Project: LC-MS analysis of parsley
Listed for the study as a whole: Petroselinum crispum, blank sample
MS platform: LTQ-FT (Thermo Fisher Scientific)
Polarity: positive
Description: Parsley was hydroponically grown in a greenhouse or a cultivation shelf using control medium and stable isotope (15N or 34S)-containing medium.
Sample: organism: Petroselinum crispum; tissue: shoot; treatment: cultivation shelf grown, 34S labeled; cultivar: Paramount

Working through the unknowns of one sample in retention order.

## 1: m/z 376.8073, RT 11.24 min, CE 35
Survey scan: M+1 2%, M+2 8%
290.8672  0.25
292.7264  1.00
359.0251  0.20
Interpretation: Reads as inorganic or metal-containing ion.

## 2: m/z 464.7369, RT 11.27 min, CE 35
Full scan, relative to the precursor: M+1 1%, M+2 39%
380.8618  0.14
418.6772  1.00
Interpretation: Reads as inorganic or metal-containing ion.

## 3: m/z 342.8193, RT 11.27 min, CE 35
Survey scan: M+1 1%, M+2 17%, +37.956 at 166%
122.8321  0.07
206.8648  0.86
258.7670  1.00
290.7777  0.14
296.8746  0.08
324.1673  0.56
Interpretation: Reads as inorganic or metal-containing ion.

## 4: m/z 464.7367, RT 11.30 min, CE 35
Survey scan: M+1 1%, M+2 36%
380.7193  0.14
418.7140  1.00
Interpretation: Reads as inorganic or metal-containing ion. This scan alone may not settle the call.

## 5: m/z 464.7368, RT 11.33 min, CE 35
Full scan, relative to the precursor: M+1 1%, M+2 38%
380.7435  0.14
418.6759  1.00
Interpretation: Reads as inorganic or metal-containing ion. This scan alone may not settle the call.

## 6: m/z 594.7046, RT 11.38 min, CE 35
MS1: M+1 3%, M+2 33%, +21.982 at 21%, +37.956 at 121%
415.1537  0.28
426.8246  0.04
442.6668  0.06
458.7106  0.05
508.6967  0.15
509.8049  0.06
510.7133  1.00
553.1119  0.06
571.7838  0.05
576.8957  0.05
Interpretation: Reads as inorganic or metal-containing ion.

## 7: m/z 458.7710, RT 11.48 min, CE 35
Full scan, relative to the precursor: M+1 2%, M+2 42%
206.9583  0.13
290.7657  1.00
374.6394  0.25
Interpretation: Reads as inorganic or metal-containing ion. This scan alone may not settle the call.

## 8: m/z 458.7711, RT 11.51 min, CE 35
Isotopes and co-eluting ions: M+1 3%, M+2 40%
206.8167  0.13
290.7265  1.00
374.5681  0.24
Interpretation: Reads as inorganic or metal-containing ion. This scan alone may not settle the call.

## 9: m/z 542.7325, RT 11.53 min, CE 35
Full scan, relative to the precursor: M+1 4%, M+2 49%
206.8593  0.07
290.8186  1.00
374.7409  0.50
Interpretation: Reads as inorganic or metal-containing ion.

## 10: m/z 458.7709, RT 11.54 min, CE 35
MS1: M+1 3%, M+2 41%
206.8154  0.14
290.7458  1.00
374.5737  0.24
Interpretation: Reads as inorganic or metal-containing ion.

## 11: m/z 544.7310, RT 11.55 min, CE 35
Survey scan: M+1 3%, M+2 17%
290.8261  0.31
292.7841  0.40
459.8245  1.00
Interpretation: Reads as inorganic or metal-containing ion.

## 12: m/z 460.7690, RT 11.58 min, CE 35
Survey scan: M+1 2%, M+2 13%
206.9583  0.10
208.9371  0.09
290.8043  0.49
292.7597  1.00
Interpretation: Reads as inorganic or metal-containing ion.

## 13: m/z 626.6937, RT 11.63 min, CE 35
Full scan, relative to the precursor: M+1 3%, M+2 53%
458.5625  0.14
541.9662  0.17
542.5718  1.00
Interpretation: Reads as inorganic or metal-containing ion.

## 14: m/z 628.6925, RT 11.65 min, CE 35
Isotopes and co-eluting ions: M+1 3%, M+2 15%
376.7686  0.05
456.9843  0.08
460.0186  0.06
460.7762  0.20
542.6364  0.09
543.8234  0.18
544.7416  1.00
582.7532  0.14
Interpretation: Reads as inorganic or metal-containing ion.

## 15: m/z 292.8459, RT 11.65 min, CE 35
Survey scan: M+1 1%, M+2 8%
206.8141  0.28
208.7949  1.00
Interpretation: Reads as inorganic or metal-containing ion.

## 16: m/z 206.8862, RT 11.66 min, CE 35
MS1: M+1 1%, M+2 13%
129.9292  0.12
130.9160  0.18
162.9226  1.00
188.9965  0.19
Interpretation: Reads as inorganic or metal-containing ion.

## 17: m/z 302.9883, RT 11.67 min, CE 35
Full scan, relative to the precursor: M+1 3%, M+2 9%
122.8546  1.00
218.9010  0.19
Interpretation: Reads as inorganic or metal-containing ion.

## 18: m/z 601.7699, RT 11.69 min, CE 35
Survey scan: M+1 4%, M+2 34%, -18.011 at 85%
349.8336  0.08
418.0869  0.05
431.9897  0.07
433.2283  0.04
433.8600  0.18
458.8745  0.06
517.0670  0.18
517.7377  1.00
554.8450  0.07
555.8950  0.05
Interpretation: Reads as inorganic or metal-containing ion.

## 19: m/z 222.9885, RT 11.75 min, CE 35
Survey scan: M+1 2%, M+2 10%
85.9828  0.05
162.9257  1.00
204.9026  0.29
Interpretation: Reads as inorganic or metal-containing ion.

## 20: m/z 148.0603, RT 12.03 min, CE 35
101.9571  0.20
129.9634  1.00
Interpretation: Ion formula probably C5H10NO4+. Much of the strong signal is not assigned to this ion. The spectrum may be mixed.

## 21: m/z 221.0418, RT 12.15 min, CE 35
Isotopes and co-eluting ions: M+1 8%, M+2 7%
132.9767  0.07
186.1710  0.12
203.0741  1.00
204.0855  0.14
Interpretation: Ion formula probably C6H14KO6+. Another ion of the same compound would help confirm this. Much of the strong signal is not assigned to this ion.

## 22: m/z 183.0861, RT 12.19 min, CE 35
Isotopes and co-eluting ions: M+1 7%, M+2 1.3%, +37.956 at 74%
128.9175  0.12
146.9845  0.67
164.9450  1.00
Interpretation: Ion formula probably C6H15O6+. Much of the strong signal is not assigned to this ion.
